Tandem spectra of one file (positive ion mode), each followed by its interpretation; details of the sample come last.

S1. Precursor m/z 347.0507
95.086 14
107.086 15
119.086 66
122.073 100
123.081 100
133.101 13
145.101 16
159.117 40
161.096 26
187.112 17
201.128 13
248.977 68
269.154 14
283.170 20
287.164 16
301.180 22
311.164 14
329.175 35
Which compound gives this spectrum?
Small ions: 145.101 C11H13+, 133.101 C10H13+, 123.081 C8H11O+, 119.086 C9H11+, 107.086 C8H11+, 95.086 C7H11+. Ranked ion formulas (unconfirmed): C15H16BrN4O+, score 0.27; C18H16ClO3S+, score 0.10. It comes off at 529 s.

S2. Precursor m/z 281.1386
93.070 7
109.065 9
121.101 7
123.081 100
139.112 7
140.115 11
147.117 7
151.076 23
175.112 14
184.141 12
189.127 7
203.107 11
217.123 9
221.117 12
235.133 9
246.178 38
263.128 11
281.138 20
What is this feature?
Likely formula C15H20O5 ([M+H]+, ion C15H21O5+). Confidence 0.72. It comes off at 375 s.
Annotated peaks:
93.070 C7H9+ loss of C8H12O5
109.065 C7H9O+ loss of C8H12O4
121.101 C9H13+ loss of C6H8O5
123.081 C8H11O+ loss of C7H10O4
139.112 C9H15O+ loss of C6H6O4
147.117 C11H15+ loss of C4H6O5
151.076 C9H11O2+ loss of C6H10O3
175.112 C12H15O+ loss of C3H6O4
189.127 C13H17O+ loss of C2H4O4
203.107 C13H15O2+ loss of C2H6O3
217.123 C14H17O2+ loss of CH2O2 + H2O
221.117 C13H17O3+ loss of C2H4O2
235.133 C14H19O3+ loss of CH2O2
263.128 C15H19O4+ loss of H2O
281.138 precursor
Possible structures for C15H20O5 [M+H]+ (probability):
0.11 Phaseic acid, CC(C=CC1(O)C2(C)COC1(C)CC(=O)C2)=CC(=O)O
0.89 not listed

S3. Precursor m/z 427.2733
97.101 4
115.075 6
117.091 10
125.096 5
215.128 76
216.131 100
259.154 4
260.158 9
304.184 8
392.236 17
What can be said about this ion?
Precursor loses H2O + NH3 to 392.236. Small ions: 125.096 C8H13O+, 117.091 C6H13O2+, 115.075 C6H11O2+. It comes off at 384 s.

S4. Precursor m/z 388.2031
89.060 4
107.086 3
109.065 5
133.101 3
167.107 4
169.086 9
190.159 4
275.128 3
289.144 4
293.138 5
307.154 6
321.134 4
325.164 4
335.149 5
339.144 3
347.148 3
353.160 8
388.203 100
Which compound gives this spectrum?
Small ions: 169.086 C9H13O3+, 167.107 C10H15O2+, 133.101 C10H13+, 109.065 C7H9O+, 107.086 C8H11+, 89.060 C4H9O2+. It comes off at 375 s.

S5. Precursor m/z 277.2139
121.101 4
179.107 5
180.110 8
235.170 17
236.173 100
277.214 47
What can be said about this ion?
The ion is C16H30NaO2+. Another ion of the same compound would help confirm this. It comes off at 619 s.

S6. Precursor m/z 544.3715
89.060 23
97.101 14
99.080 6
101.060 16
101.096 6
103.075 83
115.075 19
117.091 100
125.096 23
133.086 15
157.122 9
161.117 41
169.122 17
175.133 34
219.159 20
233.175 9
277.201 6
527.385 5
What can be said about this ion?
Likely formula C25H50O11 ([M+NH4]+, ion C25H54NO11+). A better scan would help confirm this. Confidence 0.80. It comes off at 462 s.
Annotated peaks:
89.060 C4H9O2+
97.101 C7H13+
99.080 C6H11O+
101.060 C5H9O2+
101.096 C6H13O+
103.075 C5H11O2+
115.075 C6H11O2+
117.091 C6H13O2+
125.096 C8H13O+
133.086 C6H13O3+
157.122 C9H17O2+
161.117 C8H17O3+
169.122 C10H17O2+
175.133 C9H19O3+
219.159 C11H23O4+
233.175 C12H25O4+
277.201 C14H29O5+

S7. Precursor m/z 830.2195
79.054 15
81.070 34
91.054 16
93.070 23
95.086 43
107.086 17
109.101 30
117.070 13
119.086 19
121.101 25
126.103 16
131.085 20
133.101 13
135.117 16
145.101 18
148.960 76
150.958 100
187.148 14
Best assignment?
Small ions: 145.101 C11H13+, 135.117 C10H15+, 133.101 C10H13+, 131.085 C10H11+, 126.103 C6H12N3+, 121.101 C9H13+, 119.086 C9H11+, 117.070 C9H9+, 109.101 C8H13+, 107.086 C8H11+, 95.086 C7H11+, 93.070 C7H9+, 91.054 C7H7+, 81.070 C6H9+, 79.054 C6H7+. It comes off at 749 s.

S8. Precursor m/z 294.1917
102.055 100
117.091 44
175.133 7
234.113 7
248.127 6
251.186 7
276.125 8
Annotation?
Tentative composition C13H28NO6+. Another ion of the same compound would help confirm this. Confidence 0.61. It comes off at 289 s.
Annotated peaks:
102.055 C4H8NO2+ loss of C9H20O4
117.091 C6H13O2+ loss of C7H15NO4
175.133 C9H19O3+ loss of C4H9NO3
251.186 C12H27O5+ loss of HNCO

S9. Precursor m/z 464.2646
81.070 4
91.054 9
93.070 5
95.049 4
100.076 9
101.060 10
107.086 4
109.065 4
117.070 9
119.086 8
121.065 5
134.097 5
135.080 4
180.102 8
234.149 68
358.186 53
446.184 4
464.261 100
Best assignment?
Ranked ion formulas (unconfirmed): C25H38NO7+, score 0.81. Assuming C25H38NO7+: fragments: 358.186 C17H28NO7+, 234.149 C14H20NO2+, 180.102 C10H14NO2+, 135.080 C9H11O+, 121.065 C8H9O+, 119.086 C9H11+, 117.070 C9H9+, 109.065 C7H9O+, 107.086 C8H11+, 101.060 C5H9O2+, 95.049 C6H7O+, 93.070 C7H9+, 91.054 C7H7+, 81.070 C6H9+. It comes off at 341 s.

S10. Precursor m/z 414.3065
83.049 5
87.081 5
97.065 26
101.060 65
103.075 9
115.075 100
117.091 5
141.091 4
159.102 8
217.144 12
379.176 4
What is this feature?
Likely formula C19H40O8 ([M+NH4]+, ion C19H44NO8+). Likely class: Organooxygen compounds. A better scan would help confirm this. Confidence 0.85. It comes off at 423 s.
Annotated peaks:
83.049 C5H7O+
87.081 C5H11O+
97.065 C6H9O+
101.060 C5H9O2+
103.075 C5H11O2+
115.075 C6H11O2+
117.091 C6H13O2+
141.091 C8H13O2+
159.102 C8H15O3+
217.144 C11H21O4+ loss of C8H23NO4
Possible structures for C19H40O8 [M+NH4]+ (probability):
0.07 CCCCOCC(C)OCCOCCOCCOCCOCCOCCO (in silico)
0.06 CCCCOCCCOCCOCCOCCOCCOCCOCCO (in silico)
0.87 not listed

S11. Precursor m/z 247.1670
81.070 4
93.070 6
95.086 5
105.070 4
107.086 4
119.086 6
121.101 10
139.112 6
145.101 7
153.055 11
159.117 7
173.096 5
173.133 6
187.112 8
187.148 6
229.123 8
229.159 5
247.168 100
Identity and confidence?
The ion is C14H24NaO2+. Another ion of the same compound would help confirm this. Confidence 0.97. It comes off at 575 s.
Annotated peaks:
81.070 C6H9+ loss of C8H15NaO2
93.070 C7H9+ loss of C7H15NaO2
95.086 C7H11+ loss of C7H13NaO2
105.070 C8H9+ loss of C6H15NaO2
107.086 C8H11+ loss of C6H13NaO2
119.086 C9H11+ loss of C5H13NaO2
121.101 C9H13+ loss of C5H11NaO2
139.112 C9H15O+ loss of C5H9NaO
145.101 C11H13+ loss of C3H11NaO2
159.117 C12H15+ loss of C2H9NaO2
173.133 C13H17+ loss of CH7NaO2
187.148 C14H19+ loss of H5NaO2
247.168 precursor

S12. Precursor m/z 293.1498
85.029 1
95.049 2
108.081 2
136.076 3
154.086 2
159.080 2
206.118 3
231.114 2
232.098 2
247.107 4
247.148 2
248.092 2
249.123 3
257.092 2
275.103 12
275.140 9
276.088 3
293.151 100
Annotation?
Tentative composition C15H21N2O4+. Confidence 0.75. It comes off at 133 s.
Annotated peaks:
85.029 C4H5O2+
95.049 C6H7O+ loss of C9H14N2O3
108.081 C7H10N+ loss of C8H11NO4
136.076 C8H10NO+ loss of C7H11NO3
154.086 C8H12NO2+ loss of C7H9NO2
159.080 C11H11O+ loss of C4H10N2O3
206.118 C12H16NO2+ loss of C3H5NO2
232.098 C13H14NO3+ loss of C2H7NO
247.107 C13H15N2O3+ loss of C2H6O
248.092 C13H14NO4+ loss of C2H7N
249.123 C13H17N2O3+ loss of C2H4O
275.140 C15H19N2O3+ loss of H2O
293.151 precursor

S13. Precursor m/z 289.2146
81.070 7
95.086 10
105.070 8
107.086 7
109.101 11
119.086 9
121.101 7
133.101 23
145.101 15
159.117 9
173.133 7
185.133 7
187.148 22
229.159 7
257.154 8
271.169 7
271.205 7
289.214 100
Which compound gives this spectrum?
Tentative composition C17H30NaO2+. Another ion of the same compound would help confirm this. Confidence 0.87. It comes off at 629 s.
Annotated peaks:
81.070 C6H9+
95.086 C7H11+ loss of C10H19NaO2
105.070 C8H9+ loss of C9H21NaO2
107.086 C8H11+ loss of C9H19NaO2
109.101 C8H13+ loss of C9H17NaO2
119.086 C9H11+ loss of C8H19NaO2
121.101 C9H13+ loss of C8H17NaO2
133.101 C10H13+ loss of C7H17NaO2
145.101 C11H13+ loss of C6H17NaO2
187.148 C14H19+ loss of C3H11NaO2
289.214 precursor

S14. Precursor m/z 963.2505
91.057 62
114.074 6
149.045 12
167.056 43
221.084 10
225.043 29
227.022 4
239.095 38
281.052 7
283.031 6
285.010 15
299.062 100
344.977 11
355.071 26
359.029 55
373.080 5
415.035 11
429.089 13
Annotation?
Likely siloxane background ion. Confidence 0.95. It comes off at 747 s.

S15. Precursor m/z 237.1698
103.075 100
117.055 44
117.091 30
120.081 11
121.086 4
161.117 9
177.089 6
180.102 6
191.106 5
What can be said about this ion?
Ranked ion formulas (unconfirmed): C11H25O5+, score 0.56. Top candidate: [M+H]+ of C11H24O5. Assuming C11H25O5+: peaks explained: 161.117 C8H17O3+, 117.091 C6H13O2+, 117.055 C5H9O3+, 103.075 C5H11O2+. It comes off at 233 s.

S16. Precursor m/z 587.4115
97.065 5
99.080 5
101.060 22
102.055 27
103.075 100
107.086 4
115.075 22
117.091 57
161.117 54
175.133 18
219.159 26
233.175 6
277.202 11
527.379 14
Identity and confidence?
Small ions: 161.117 C8H17O3+, 117.091 C6H13O2+, 115.075 C6H11O2+, 103.075 C5H11O2+, 102.055 C4H8NO2+, 101.060 C5H9O2+. It comes off at 474 s.

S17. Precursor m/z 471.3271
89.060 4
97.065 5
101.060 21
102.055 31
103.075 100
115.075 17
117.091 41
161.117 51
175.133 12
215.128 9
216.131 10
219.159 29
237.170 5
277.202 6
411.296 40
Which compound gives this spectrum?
Small ions: 161.117 C8H17O3+, 117.091 C6H13O2+, 115.075 C6H11O2+, 103.075 C5H11O2+, 102.055 C4H8NO2+, 101.060 C5H9O2+. It comes off at 395 s.

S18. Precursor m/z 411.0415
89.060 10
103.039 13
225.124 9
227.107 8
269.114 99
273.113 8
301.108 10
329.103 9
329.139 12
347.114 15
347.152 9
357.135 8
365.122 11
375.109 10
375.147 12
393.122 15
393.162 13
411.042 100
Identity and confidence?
Small ions: 103.039 C4H7O3+, 89.060 C4H9O2+. It comes off at 229 s.

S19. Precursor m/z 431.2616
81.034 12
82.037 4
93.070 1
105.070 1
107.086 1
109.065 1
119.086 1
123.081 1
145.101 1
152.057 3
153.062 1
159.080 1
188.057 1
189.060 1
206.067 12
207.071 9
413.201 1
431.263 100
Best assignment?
Tentative composition C20H40NaO8+. Another ion of the same compound would help confirm this. It comes off at 390 s.

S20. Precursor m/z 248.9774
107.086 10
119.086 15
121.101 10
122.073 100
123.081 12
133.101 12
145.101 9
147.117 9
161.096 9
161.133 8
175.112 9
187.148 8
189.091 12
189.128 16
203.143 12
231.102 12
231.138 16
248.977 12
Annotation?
No annotation. It comes off at 529 s.

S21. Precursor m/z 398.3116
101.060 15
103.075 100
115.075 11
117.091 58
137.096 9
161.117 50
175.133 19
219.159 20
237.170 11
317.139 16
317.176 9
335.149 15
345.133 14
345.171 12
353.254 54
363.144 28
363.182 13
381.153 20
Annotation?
Likely formula C19H40O7 ([M+NH4]+, ion C19H44NO7+). Confidence 0.75. It comes off at 336 s.
Annotated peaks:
101.060 C5H9O2+
103.075 C5H11O2+
115.075 C6H11O2+
117.091 C6H13O2+
137.096 C9H13O+
161.117 C8H17O3+
175.133 C9H19O3+
237.170 C11H25O5+ loss of C8H19NO2
353.254 C17H37O7+ loss of C2H7N

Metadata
Source given for the study: environmental samples
Instrument: Q Exactive
Study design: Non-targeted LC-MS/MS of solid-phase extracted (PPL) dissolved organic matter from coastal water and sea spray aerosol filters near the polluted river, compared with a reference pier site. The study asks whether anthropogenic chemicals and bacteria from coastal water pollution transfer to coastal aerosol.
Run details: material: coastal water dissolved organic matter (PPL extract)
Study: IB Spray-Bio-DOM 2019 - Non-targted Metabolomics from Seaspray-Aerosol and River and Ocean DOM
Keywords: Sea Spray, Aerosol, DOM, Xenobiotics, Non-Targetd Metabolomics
